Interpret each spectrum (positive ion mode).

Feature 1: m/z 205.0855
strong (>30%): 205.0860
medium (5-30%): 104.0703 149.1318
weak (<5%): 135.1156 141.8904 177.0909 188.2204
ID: Ion formula probably C12H13O3+. This scan alone may not settle the call. RT = 850 s

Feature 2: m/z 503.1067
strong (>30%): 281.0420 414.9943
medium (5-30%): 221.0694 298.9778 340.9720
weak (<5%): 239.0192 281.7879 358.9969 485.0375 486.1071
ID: Reads as siloxane background ion. This scan alone may not settle the call. RT = 822 s

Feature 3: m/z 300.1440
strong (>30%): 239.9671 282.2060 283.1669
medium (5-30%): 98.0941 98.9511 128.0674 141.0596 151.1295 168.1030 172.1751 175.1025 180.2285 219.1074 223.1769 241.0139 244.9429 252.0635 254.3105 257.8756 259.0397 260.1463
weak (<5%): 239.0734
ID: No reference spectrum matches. No confident formula. Mass differences fit C5H8O4 to 168.1030. Fragments with one fitting formula: 168.1030 C9H14NO2+. RT = 840 s

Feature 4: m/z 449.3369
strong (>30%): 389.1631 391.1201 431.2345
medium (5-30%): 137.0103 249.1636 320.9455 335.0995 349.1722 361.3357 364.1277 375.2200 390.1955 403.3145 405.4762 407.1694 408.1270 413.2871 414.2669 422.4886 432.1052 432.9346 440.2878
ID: Ion formula probably C26H45N2O4+. This scan alone may not settle the call. Some main peaks are unassigned, so the spectrum may be mixed. RT = 814 s

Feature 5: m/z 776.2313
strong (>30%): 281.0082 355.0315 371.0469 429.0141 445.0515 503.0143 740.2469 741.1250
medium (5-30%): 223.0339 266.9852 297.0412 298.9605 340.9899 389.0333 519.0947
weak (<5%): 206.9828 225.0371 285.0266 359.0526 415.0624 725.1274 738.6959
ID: Reads as siloxane background ion. This scan alone may not settle the call. RT = 816 s

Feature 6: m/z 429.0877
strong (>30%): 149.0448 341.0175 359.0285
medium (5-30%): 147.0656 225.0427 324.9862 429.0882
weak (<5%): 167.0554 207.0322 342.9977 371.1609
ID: Reads as siloxane background ion. RT = 824 s

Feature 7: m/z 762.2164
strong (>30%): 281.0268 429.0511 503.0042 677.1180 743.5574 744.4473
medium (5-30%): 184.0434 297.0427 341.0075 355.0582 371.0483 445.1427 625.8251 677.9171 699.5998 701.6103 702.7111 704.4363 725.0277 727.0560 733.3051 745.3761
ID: Reads as siloxane background ion. This scan alone may not settle the call. RT = 798 s

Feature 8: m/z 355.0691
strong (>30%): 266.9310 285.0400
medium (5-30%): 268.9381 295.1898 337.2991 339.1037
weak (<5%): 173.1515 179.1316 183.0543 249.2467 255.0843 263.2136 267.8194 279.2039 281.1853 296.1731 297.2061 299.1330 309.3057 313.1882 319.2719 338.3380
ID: Reads as siloxane background ion. This scan alone may not settle the call. RT = 840 s

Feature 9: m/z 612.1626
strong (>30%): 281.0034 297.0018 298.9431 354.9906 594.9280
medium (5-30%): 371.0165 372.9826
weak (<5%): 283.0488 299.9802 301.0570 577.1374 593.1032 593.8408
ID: Reads as siloxane background ion. This scan alone may not settle the call. RT = 831 s

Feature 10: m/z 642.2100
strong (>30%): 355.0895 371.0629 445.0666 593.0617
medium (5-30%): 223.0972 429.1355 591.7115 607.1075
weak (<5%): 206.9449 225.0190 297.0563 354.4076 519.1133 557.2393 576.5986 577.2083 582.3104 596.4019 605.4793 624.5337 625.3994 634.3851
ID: Reads as siloxane background ion. This scan alone may not settle the call. RT = 785 s

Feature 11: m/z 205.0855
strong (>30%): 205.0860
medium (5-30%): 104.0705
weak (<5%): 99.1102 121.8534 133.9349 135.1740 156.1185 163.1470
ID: Ion formula probably C12H13O3+. This scan alone may not settle the call. RT = 774 s

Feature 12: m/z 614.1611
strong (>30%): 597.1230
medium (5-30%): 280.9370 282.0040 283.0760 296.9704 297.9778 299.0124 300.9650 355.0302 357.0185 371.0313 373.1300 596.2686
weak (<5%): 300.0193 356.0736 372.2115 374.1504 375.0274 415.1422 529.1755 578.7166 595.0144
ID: Reads as siloxane background ion. This scan alone may not settle the call. RT = 856 s

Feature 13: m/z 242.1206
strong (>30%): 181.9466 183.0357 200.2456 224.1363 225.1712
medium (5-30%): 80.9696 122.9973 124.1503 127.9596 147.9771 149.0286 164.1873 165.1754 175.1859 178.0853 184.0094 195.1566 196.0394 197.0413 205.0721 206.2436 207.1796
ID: Ion formula probably C12H20NO2S+. This scan alone may not settle the call. Some main peaks are unassigned, so the spectrum may be mixed. RT = 858 s

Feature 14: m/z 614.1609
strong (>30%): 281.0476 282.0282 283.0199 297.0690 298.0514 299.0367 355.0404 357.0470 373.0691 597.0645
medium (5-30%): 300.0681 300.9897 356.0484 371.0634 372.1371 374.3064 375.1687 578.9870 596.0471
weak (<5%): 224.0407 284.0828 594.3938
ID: Reads as siloxane background ion. This scan alone may not settle the call. RT = 833 s

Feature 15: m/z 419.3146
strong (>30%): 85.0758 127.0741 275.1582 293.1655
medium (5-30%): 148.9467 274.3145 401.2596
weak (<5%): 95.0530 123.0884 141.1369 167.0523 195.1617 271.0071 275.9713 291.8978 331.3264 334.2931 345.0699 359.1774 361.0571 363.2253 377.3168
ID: Ion formula probably C26H43O4+. This scan alone may not settle the call. Some main peaks are unassigned, so the spectrum may be mixed. RT = 807 s

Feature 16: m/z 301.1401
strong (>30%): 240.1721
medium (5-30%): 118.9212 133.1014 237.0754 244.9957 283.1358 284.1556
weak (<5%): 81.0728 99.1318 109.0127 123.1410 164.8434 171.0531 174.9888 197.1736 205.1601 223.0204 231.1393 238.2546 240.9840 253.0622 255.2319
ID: The ion is C16H22NaO4+. Another ion of the same compound would help confirm this. Some main peaks are unassigned, so the spectrum may be mixed. RT = 794 s

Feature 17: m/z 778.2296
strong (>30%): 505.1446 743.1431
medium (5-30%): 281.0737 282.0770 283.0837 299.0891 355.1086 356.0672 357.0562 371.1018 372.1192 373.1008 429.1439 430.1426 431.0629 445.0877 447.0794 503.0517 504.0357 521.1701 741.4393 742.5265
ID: Reads as siloxane background ion. This scan alone may not settle the call. RT = 826 s

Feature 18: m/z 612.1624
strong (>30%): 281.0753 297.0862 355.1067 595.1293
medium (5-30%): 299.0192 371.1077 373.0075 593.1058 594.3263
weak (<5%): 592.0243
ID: Reads as siloxane background ion. This scan alone may not settle the call. RT = 853 s

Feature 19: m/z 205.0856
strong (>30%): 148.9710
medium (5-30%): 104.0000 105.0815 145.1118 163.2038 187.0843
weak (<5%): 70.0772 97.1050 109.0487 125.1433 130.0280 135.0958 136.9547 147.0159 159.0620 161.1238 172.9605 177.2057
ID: The ion is C12H13O3+. This scan alone may not settle the call. Some main peaks are unassigned, so the spectrum may be mixed. RT = 795 s

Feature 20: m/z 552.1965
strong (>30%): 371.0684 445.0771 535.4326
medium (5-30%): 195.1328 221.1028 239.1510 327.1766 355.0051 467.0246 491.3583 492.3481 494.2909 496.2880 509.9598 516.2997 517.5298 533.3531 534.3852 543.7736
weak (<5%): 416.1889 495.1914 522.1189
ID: Reads as siloxane background ion. This scan alone may not settle the call. RT = 848 s

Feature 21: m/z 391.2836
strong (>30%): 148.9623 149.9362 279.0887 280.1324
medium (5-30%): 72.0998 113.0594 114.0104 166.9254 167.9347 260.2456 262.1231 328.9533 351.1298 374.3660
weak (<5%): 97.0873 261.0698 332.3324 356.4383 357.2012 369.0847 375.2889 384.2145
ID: Ion formula probably C24H39O4+. Some main peaks are unassigned, so the spectrum may be mixed. RT = 808 s

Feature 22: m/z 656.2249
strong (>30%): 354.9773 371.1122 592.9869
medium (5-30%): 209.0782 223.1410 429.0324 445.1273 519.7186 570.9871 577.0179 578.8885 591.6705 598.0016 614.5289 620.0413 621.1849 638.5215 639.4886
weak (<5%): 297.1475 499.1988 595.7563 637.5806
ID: Reads as siloxane background ion. This scan alone may not settle the call. RT = 854 s

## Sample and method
MS platform: LTQ Velos ETD
Method: LC-MS/MS lipidomics positive mode
Run type: blank
Dataset: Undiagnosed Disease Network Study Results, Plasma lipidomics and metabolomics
